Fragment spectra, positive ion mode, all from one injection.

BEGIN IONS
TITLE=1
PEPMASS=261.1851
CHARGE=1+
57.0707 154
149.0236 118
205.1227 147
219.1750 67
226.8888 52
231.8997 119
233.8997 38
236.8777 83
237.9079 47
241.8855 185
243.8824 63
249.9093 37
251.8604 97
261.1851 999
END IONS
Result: Ion formula probably C17H25O2+. This spectrum alone may not be enough to confirm it. RT 2.5 min.

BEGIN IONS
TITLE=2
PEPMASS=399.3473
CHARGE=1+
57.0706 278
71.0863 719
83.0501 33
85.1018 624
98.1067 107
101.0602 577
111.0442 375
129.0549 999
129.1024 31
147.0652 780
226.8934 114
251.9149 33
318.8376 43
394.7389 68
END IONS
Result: Likely formula C24H46O4 ([M+H]+, ion C24H47O4+). (p = 0.98). RT 2.5 min.
Ranked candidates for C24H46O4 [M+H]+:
bis(7-methyloctyl) hexanedioate, CC(C)CCCCCCOC(=O)CCCCC(=O)OCCCCCCC(C)C 16%
dinonyl hexanedioate, CCCCCCCCCOC(=O)CCCCC(=O)OCCCCCCCCC 3%
something else 81%
Peak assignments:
147.0652 C6H11O4+
129.0549 C6H9O3+
111.0442 C6H7O2+
101.0602 C5H9O2+
85.1018 C6H13+
71.0863 C5H11+
57.0706 C4H9+

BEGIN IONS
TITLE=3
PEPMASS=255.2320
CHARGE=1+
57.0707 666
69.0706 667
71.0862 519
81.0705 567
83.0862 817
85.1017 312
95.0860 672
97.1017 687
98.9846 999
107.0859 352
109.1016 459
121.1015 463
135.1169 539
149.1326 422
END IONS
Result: Composition C16H31O2+; not identified further. Possibly formed in the source. (p = 1.00). RT 2.5 min.
Peak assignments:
135.1169 C10H15+
121.1015 C9H13+
109.1016 C8H13+
107.0859 C8H11+
97.1017 C7H13+
95.0860 C7H11+
85.1017 C6H13+
83.0862 C6H11+
81.0705 C6H9+
71.0862 C5H11+
69.0706 C5H9+
57.0707 C4H9+

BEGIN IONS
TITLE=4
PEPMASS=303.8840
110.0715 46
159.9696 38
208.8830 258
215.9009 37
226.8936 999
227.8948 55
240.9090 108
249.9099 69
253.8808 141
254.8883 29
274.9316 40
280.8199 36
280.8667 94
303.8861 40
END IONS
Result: Likely inorganic or metal-containing ion. (p = 0.80). RT 2.5 min.

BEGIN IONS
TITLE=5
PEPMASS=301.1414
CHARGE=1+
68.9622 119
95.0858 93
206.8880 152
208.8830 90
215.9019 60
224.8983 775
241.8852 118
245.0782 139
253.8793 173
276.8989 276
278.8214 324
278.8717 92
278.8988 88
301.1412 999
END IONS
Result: Ion formula probably C16H22NaO4+. Another ion of the same compound would help confirm this. RT 2.5 min.

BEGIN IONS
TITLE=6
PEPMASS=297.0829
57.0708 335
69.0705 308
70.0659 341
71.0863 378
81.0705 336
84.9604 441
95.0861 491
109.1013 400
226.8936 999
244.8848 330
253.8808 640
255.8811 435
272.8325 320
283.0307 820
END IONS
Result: Fragments with one fitting formula: 95.0861 C7H11+, 81.0705 C6H9+, 71.0863 C5H11+, 70.0659 C4H8N+, 69.0705 C5H9+. Commonly read as 70.0659 (proline immonium), though other structures fit. RT 2.6 min.

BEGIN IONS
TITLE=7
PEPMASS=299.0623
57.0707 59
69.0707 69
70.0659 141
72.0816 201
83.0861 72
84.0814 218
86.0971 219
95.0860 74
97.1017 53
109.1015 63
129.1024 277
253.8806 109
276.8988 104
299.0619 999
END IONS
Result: Ranked ion formulas (unconfirmed): C13H16ClN2O2S+ (85% of fragment height). Fragments with one fitting formula: 129.1024 C6H13N2O+, 97.1017 C7H13+, 95.0860 C7H11+, 86.0971 C5H12N+, 84.0814 C5H10N+, 83.0861 C6H11+, 72.0816 C4H10N+, 70.0659 C4H8N+, 69.0707 C5H9+, 57.0707 C4H9+. Commonly read as 86.0971 (leucine or isoleucine immonium), 84.0814 (lysine or pipecolate immonium), 70.0659 (proline immonium), though other structures fit. RT 2.6 min.

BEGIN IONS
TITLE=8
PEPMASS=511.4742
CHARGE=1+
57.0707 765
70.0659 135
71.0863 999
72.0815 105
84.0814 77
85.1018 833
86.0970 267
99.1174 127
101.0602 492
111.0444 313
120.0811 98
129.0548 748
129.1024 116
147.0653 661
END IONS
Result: Fragments with one fitting formula: 129.1024 C6H13N2O+, 129.0548 C6H9O3+, 120.0811 C8H10N+, 111.0444 C6H7O2+, 101.0602 C5H9O2+, 99.1174 C7H15+, 86.0970 C5H12N+, 85.1018 C6H13+, 84.0814 C5H10N+, 72.0815 C4H10N+, 71.0863 C5H11+, 70.0659 C4H8N+, 57.0707 C4H9+. Commonly read as 86.0970 (leucine or isoleucine immonium), though other structures fit. RT 2.9 min.

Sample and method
Organism or sample type: Mus musculus
Acquired on: Q Exactive Plus
Treatment: acetamiprid
Strain: Neuro-2a
Material: cells
Project: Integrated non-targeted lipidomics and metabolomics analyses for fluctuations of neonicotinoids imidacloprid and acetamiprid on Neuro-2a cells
